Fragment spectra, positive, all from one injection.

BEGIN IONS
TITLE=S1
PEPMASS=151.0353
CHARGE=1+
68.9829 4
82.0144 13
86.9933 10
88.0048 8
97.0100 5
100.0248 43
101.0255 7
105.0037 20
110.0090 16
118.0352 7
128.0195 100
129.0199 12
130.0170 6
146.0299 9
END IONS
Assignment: Reads as magnesium adduct ion (MgC5H7N2O2+). Retention 4.8 min.

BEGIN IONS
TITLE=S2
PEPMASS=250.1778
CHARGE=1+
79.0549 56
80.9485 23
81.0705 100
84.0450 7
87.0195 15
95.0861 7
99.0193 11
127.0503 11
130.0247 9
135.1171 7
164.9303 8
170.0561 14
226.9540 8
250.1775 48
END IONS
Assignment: Likely formula C13H25NO2 ([M+Na]+, ion C13H25NNaO2+). This ion alone may not settle the call. Retention 4.8 min.
Fragment ions: 250.1775 = C13H25NNaO2+ precursor | 135.1171 = C10H15+ (loss of C3H10NNaO2) | 95.0861 = C7H11+ (loss of C6H14NNaO2) | 84.0450 = C4H6NO+ (loss of C9H19NaO) | 81.0705 = C6H9+ (loss of C7H16NNaO2) | 79.0549 = C6H7+ (loss of C7H18NNaO2)

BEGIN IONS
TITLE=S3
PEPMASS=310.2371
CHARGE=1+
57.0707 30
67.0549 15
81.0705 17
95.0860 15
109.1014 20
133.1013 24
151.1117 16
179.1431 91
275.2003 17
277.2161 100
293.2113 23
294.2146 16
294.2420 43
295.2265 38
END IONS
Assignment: Tentative composition C18H32NO3+. Retention 4.8 min.
Fragment ions: 293.2113 = C18H29O3+ (loss of NH3) | 275.2003 = C18H27O2+ (loss of H2O + NH3) | 179.1431 = C12H19O+ (loss of C6H13NO2) | 151.1117 = C10H15O+ (loss of C8H17NO2) | 133.1013 = C10H13+ (loss of C8H19NO3) | 109.1014 = C8H13+ | 95.0860 = C7H11+ | 81.0705 = C6H9+ | 67.0549 = C5H7+ | 57.0707 = C4H9+

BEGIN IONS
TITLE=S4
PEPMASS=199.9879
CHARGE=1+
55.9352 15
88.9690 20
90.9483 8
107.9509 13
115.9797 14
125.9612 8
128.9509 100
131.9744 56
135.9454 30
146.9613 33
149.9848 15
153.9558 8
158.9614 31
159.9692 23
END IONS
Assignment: Reads as inorganic or metal-containing ion. Retention 4.8 min.

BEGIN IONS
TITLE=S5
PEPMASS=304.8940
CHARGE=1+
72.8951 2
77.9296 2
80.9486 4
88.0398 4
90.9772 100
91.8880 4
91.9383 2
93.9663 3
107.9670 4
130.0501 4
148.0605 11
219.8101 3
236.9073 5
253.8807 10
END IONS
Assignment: Reads as inorganic or metal-containing ion. A better scan would help confirm this. Retention 4.8 min.

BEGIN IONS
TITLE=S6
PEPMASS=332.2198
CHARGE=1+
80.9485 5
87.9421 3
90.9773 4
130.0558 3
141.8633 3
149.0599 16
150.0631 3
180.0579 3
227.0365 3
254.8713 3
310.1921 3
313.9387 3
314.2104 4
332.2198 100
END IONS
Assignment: Tentative composition C18H31NNaO3+. A better scan would help confirm this. Retention 4.9 min.

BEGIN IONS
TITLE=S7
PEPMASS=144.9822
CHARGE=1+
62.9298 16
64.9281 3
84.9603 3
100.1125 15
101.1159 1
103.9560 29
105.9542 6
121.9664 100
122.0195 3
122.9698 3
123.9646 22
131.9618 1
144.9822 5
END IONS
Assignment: Reads as inorganic or metal-containing ion. Retention 4.9 min.

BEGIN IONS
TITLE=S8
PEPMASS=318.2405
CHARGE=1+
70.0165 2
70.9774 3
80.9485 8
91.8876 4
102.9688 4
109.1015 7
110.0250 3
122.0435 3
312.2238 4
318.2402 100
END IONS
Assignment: Tentative composition C18H33NNaO2+. This ion alone may not settle the call. Retention 4.9 min.

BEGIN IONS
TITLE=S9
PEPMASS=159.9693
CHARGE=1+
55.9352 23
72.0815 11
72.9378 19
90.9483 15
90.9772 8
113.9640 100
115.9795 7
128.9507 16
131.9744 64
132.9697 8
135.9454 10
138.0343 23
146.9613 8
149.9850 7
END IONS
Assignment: Reads as inorganic or metal-containing ion. Retention 5.0 min.

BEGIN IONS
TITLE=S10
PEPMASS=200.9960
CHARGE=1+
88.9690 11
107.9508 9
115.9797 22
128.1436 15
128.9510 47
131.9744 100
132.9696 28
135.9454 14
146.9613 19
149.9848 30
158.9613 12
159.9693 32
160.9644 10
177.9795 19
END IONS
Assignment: Reads as inorganic or metal-containing ion. Retention 5.0 min.

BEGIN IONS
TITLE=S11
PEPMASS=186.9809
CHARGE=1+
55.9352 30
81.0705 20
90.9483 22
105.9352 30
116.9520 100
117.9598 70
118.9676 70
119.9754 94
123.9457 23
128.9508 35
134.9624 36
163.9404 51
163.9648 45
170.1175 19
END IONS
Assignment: Reads as inorganic or metal-containing ion. Retention 5.0 min.

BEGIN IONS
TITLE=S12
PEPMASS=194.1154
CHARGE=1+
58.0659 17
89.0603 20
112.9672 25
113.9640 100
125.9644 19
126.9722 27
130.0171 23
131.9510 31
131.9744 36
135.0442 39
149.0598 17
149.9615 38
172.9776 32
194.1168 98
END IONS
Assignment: Reads as inorganic or metal-containing ion. A better scan would help confirm this. Retention 5.1 min.

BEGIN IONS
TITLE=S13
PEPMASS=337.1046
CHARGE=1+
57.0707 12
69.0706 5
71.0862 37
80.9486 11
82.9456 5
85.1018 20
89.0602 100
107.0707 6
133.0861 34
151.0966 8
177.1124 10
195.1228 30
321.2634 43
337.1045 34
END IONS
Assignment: Tentative composition C18H18NaO5+. A better scan would help confirm this. Retention 5.1 min.
Fragment ions: 337.1045 = C18H18NaO5+ precursor | 107.0707 = C4H11O3+ | 85.1018 = C6H13+ | 71.0862 = C5H11+ | 69.0706 = C5H9+ | 57.0707 = C4H9+

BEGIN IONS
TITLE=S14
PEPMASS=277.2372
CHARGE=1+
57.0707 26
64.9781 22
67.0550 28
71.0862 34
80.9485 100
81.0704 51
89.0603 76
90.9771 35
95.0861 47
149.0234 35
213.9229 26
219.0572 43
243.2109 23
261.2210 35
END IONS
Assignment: Likely formula C15H32O4 ([M+H]+, ion C15H33O4+). Retention 5.1 min.
Chance of each structure for C15H32O4 [M+H]+: 2-[2-(2-nonoxyethoxy)ethoxy]ethanol, CCCCCCCCCOCCOCCOCCO 27% | none of these 73%
Fragment ions: 95.0861 = C7H11+ (loss of C8H22O4) | 81.0704 = C6H9+ (loss of C9H24O4) | 71.0862 = C5H11+ | 67.0550 = C5H7+ | 57.0707 = C4H9+

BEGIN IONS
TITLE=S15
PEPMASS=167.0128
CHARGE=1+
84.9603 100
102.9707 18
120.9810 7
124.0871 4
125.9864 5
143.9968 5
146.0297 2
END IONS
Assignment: Reads as inorganic or metal-containing ion. Retention 5.1 min.

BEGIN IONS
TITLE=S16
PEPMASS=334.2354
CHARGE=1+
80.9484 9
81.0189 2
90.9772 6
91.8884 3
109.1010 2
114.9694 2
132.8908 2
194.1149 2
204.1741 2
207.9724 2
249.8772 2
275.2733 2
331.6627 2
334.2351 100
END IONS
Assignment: Tentative composition C18H33NNaO3+. This ion alone may not settle the call. Retention 5.1 min.

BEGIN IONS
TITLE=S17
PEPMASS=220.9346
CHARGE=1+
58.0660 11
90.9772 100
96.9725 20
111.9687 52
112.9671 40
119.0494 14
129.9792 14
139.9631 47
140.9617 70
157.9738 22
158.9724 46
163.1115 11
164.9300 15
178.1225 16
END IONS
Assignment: Reads as inorganic or metal-containing ion. Retention 5.1 min.

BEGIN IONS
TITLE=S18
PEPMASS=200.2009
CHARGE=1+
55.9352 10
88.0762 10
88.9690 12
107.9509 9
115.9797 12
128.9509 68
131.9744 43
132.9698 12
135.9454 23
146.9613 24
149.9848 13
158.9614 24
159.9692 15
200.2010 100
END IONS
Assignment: Ion formula C12H26NO+; adduct and structure open. A better scan would help confirm this. Much of the strong signal is not assigned to this ion. Retention 5.1 min.

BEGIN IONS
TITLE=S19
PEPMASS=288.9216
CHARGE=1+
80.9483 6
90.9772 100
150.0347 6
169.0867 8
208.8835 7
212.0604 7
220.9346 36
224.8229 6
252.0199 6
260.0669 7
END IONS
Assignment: Reads as inorganic or metal-containing ion. Retention 5.2 min.

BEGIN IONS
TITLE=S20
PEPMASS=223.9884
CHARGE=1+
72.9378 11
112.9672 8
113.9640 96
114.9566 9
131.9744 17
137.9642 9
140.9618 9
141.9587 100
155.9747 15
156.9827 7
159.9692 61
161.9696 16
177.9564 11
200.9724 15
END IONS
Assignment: Reads as inorganic or metal-containing ion. Retention 5.2 min.

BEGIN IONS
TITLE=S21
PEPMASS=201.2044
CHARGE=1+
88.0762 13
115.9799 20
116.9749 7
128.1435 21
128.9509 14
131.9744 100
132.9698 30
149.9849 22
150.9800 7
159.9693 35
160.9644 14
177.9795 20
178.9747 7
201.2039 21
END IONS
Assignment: Tentative composition C12H26NO+. What was isolated is the M+1 isotope of that ion. Retention 5.2 min.

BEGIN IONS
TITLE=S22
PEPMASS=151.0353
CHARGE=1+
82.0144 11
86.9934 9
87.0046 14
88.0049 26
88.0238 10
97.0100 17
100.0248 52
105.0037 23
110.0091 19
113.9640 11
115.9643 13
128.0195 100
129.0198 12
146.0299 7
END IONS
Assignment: Reads as magnesium adduct ion (MgC5H7N2O2+). Retention 5.2 min.

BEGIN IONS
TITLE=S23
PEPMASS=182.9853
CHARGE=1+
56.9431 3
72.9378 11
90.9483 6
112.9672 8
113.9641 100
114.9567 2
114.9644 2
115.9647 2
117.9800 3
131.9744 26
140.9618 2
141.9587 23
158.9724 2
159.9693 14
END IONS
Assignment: Reads as inorganic or metal-containing ion. Retention 5.2 min.

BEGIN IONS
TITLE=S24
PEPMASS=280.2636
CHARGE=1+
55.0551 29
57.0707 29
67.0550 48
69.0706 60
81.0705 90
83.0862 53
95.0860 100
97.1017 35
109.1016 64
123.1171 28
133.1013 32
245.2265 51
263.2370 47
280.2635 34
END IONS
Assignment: Tentatively the lipid FA 18:2 amide (C18H33NO, [M+H]+). Retention 5.2 min.
Fragment ions: 280.2635 = C18H34NO+ precursor | 263.2370 = C18H31O+ (loss of NH3) | 245.2265 = C18H29+ (loss of H2O + NH3) | 133.1013 = C10H13+ (loss of C8H21NO) | 123.1171 = C9H15+ (loss of C9H19NO) | 109.1016 = C8H13+ (loss of C10H21NO) | 97.1017 = C7H13+ (loss of C11H21NO) | 95.0860 = C7H11+ (loss of C11H23NO) | 83.0862 = C6H11+ (loss of C12H23NO) | 81.0705 = C6H9+ (loss of C12H25NO) | 69.0706 = C5H9+ | 67.0550 = C5H7+ | 57.0707 = C4H9+ | 55.0551 = C4H7+

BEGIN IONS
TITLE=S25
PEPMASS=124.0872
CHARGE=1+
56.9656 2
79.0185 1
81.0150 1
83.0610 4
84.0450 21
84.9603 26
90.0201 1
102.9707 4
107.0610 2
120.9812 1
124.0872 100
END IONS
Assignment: Tentative composition C6H10N3+. A better scan would help confirm this. Retention 5.2 min.

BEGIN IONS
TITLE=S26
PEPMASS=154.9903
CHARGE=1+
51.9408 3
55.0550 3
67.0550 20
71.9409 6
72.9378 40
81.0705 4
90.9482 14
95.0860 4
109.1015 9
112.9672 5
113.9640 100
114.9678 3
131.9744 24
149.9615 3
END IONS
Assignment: Reads as iron adduct ion (FeC4H7N2O+). Retention 5.2 min.

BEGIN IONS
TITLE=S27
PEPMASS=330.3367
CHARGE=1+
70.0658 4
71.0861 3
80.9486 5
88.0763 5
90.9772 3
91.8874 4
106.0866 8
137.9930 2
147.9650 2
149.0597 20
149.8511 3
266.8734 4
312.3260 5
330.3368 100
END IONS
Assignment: Ion formula C20H44NO2+; adduct and structure open. Retention 5.2 min.

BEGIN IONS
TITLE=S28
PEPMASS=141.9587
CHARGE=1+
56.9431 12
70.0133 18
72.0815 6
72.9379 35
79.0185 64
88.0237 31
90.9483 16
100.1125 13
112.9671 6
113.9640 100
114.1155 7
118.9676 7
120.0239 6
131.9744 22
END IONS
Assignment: Reads as inorganic or metal-containing ion. Retention 5.3 min.

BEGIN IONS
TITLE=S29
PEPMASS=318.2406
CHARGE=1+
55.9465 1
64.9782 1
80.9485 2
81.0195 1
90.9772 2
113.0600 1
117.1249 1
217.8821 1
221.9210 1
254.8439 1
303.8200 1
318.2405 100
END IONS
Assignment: Ion formula C18H33NNaO2+; adduct and structure open. This ion alone may not settle the call. Retention 5.3 min.

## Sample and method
Mass spectrometer: Q Exactive
Study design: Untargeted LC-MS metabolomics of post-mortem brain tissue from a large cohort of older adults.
Run type: blank
Data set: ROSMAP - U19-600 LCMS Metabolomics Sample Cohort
Tags: brain
MassIVE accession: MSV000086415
